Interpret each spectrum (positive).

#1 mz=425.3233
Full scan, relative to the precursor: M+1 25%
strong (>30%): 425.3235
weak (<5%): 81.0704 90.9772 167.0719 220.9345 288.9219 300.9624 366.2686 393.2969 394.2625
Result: Precursor loses CH4O to 393.2969. Fragments with one fitting formula: 81.0704 C6H9+. No confident formula. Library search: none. Retention time: 10.8 min. Energy setting: 40.

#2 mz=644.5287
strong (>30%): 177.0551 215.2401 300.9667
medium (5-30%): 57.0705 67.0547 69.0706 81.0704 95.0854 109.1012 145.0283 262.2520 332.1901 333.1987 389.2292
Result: Best ion formula, uncertain: C39H72NaO5+. What was isolated is the M+1 isotope of that ion. Retention time: 10.7 min. Energy setting: 40.

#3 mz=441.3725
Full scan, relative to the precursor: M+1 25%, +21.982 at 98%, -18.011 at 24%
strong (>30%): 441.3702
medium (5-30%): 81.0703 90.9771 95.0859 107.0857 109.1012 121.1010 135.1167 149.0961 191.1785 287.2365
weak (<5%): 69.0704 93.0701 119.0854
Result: Fragments with one fitting formula: 135.1167 C10H15+, 121.1010 C9H13+, 119.0854 C9H11+, 109.1012 C8H13+, 107.0857 C8H11+, 95.0859 C7H11+, 93.0701 C7H9+, 81.0703 C6H9+, 69.0704 C5H9+. No confident formula. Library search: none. Retention time: 10.9 min. Energy setting: 40.

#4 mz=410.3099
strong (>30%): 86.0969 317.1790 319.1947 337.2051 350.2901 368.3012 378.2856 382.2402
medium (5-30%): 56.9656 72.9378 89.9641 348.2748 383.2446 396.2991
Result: Precursor loses CH4O to 378.2856, C2H2O to 368.3012, C2H4O2 to 350.2901. Fragments with one fitting formula: 86.0969 C5H12N+. No confident formula. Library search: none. Retention time: 10.7 min. Energy setting: 40.

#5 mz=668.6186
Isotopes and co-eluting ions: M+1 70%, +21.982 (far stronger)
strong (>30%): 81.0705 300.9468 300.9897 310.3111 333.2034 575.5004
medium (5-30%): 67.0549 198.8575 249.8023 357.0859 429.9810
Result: Best ion formula, uncertain: C41H82NO5+. Retention time: 10.7 min. Energy setting: 40.

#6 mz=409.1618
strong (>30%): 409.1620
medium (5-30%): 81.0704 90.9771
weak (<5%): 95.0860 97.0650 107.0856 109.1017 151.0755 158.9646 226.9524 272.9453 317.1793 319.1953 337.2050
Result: Fragments with one fitting formula: 109.1017 C8H13+, 107.0856 C8H11+, 97.0650 C6H9O+, 95.0860 C7H11+, 81.0704 C6H9+. No confident formula. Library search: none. The spectrum may be mixed. Retention time: 10.9 min. Energy setting: 40.

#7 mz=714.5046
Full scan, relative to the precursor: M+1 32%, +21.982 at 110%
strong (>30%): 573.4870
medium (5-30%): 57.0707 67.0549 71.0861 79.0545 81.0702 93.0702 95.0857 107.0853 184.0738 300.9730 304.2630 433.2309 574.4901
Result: Best ion formula, uncertain: C39H73NO8P+. Class: Glycerophospholipids. Retention time: 10.7 min. Energy setting: 40.
Peak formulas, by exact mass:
57.0707: C4H9+
67.0549: C5H7+
71.0861: C5H11+
79.0545: C6H7+
81.0702: C6H9+
93.0702: C7H9+
95.0857: C7H11+
107.0853: C8H11+
184.0738: C5H15NO4P+
304.2630: C20H34NO+
573.4870: C37H65O4+

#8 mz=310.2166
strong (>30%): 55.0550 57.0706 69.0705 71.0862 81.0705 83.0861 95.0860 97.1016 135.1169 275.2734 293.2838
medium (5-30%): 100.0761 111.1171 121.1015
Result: Best ion formula, uncertain: C21H28NO+. The call may need more than this one scan. Retention time: 10.7 min. Energy setting: 40.
Peak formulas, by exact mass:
55.0550: C4H7+
57.0706: C4H9+
69.0705: C5H9+
71.0862: C5H11+
81.0705: C6H9+
83.0861: C6H11+
95.0860: C7H11+
97.1016: C7H13+
100.0761: C5H10NO+
111.1171: C8H15+
121.1015: C9H13+
135.1169: C10H15+

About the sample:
Organism: Triticum aestivum
Instrument: Thermo Q Exactive HF-X Orbitrap
Method: positive polarity, C18
Extract: 80% methanol
Strain: Zhengmai 7698
Material: grain
Sample: cultivar: ZM7698; sample source: wheat grains
Dataset: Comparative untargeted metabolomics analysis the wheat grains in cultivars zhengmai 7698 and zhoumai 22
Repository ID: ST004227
